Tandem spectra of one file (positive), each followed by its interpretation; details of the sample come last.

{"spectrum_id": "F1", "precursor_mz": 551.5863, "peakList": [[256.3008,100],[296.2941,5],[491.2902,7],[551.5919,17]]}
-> Ion formula probably C36H75N2O+. It comes off at 2.9 min.
Peak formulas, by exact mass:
551.5919 precursor
296.2941 C19H38NO+
256.3008 C17H38N+

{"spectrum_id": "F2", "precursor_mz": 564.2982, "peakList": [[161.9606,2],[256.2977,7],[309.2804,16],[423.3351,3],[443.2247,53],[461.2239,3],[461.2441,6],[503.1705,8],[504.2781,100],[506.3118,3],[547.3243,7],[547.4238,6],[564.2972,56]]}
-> Precursor loses C2H4O2 to 504.2781. Ranked ion formulas (unconfirmed): C30H46NO7S+ (59% of fragment height). It comes off at 3.0 min.

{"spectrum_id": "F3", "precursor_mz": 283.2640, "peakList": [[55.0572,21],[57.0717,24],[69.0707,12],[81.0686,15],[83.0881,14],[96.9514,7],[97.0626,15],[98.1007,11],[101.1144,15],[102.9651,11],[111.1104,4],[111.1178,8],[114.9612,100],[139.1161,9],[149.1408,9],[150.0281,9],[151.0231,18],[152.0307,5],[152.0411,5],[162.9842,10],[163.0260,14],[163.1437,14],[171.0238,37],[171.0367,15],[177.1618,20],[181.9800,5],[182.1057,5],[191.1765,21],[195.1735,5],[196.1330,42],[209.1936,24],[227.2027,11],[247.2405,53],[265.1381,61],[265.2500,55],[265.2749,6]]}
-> Composition C18H35O2+; not identified further. This scan alone may not settle the call. It comes off at 3.1 min.

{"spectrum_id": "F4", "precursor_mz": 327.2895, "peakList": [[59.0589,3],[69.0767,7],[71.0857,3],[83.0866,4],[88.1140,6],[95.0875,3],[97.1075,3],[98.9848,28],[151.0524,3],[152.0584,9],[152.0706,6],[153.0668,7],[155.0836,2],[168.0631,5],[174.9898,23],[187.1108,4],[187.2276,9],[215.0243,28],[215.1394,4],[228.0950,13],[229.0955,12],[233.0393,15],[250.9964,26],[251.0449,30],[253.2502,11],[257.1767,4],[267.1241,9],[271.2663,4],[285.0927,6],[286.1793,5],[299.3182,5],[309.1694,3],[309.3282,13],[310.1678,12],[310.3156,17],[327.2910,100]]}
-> Composition C20H39O3+; not identified further. This scan alone may not settle the call. It comes off at 3.1 min.

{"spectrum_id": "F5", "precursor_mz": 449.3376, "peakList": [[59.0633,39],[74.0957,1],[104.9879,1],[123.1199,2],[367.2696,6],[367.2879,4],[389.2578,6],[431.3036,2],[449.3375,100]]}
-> Ion formula probably C26H45N2O4+. Another ion of the same compound would help confirm this. It comes off at 3.1 min.

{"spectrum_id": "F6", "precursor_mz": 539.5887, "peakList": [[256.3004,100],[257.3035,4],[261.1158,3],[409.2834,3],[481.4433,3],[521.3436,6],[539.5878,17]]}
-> Ranked ion formulas (unconfirmed): C35H75N2O+ (49% of fragment height). It comes off at 3.1 min.

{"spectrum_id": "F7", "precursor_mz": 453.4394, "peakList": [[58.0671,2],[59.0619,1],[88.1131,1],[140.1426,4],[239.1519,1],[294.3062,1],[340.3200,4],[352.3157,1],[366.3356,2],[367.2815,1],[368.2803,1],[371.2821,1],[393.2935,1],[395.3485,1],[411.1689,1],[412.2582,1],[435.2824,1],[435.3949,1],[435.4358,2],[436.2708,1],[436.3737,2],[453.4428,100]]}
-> Ion formula probably C28H57N2O2+. This scan alone may not settle the call. It comes off at 3.1 min.

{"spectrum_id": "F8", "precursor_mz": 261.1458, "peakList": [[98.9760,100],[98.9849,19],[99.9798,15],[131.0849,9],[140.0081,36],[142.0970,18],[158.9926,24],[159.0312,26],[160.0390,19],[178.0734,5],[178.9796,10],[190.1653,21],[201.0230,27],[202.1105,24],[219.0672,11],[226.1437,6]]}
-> Fragments with one fitting formula: 142.0970 C6H12N3O+. It comes off at 3.2 min.

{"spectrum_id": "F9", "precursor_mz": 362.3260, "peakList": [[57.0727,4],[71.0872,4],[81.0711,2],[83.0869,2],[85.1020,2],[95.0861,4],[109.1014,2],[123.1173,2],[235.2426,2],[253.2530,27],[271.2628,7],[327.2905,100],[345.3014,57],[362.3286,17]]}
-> Probably MG 17:0, C20H40O4, as [M+NH4]+. It comes off at 3.2 min.
Peak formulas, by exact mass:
362.3286 precursor
345.3014 C20H41O4+ (loss of NH3)
327.2905 C20H39O3+ (loss of H2O + NH3)
271.2628 C17H35O2+ (loss of C3H9NO2)
253.2530 C17H33O+
95.0861 C7H11+

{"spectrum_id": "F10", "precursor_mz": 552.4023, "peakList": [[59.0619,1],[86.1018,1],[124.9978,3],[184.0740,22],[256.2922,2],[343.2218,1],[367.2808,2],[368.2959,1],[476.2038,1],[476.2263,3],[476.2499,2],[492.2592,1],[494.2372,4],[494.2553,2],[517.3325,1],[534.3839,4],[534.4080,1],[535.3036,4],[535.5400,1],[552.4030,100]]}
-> A weak lead: PC O-20:0, C28H58NO7P, [M+H]+. It comes off at 3.2 min.
Peak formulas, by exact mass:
552.4030 precursor
184.0740 C5H15NO4P+

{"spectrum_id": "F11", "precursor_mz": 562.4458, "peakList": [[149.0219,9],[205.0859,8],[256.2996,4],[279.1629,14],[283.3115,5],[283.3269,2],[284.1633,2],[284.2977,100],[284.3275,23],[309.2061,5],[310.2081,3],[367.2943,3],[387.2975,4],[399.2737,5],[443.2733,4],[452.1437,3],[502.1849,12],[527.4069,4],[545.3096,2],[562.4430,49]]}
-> Ion formula probably C32H61NNaO5+. Another ion of the same compound would help confirm this. It comes off at 3.2 min.

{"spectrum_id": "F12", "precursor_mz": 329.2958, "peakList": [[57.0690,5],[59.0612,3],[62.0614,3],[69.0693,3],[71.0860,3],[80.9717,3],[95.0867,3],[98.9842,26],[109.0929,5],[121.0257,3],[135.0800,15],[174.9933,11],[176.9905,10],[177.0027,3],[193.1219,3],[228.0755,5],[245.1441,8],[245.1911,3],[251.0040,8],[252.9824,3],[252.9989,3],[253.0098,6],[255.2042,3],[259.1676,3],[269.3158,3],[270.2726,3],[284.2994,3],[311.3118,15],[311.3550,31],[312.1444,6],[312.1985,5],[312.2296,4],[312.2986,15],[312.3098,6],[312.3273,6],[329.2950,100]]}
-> Fragments with one fitting formula: 71.0860 C5H11+, 69.0693 C5H9+, 59.0612 C2H7N2+, 57.0690 C4H9+. It comes off at 3.2 min.

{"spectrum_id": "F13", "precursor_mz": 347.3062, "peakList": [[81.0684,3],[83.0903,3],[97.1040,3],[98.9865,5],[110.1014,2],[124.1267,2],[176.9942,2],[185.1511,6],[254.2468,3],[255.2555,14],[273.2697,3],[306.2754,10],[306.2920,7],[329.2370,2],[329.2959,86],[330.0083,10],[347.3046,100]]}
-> Ion formula probably C22H39N2O+. This scan alone may not settle the call. It comes off at 3.2 min.
Peak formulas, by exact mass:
347.3046 precursor
329.2959 C22H37N2+ (loss of H2O)

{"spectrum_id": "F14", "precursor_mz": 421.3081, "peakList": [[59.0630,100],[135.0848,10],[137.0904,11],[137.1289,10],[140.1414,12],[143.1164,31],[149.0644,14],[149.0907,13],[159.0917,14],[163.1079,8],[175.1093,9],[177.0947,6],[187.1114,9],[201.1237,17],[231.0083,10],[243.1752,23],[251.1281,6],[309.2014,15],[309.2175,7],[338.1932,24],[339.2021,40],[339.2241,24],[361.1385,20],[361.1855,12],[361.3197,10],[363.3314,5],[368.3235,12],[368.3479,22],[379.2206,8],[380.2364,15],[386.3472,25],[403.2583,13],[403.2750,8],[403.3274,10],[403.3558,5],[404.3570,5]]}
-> Ion formula probably C27H42NaO2+. Another ion of the same compound would help confirm this. It comes off at 3.2 min.

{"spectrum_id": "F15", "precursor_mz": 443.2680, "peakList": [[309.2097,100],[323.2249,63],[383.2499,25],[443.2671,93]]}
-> Ranked ion formulas (unconfirmed): C21H39N4O4S+ (100% of fragment height). It comes off at 3.2 min.

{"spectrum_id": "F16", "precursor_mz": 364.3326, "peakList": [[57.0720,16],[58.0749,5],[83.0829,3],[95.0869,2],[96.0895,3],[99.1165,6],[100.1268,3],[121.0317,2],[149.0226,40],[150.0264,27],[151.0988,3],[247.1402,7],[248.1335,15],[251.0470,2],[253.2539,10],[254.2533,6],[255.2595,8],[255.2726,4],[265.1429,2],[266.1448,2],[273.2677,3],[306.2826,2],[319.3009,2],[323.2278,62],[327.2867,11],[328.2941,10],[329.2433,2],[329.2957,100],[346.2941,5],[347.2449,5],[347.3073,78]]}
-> Precursor loses NH3 to 347.3073, H2O + NH3 to 329.2957. Fragments with one fitting formula: 99.1165 C7H15+. It comes off at 3.3 min.

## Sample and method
Organism or sample type: Mus musculus
Strain: C57BL/6
Material: sciatic nerve
Time: 24 weeks of age
Treatment: high-fat diet, diet reversed to control
Study: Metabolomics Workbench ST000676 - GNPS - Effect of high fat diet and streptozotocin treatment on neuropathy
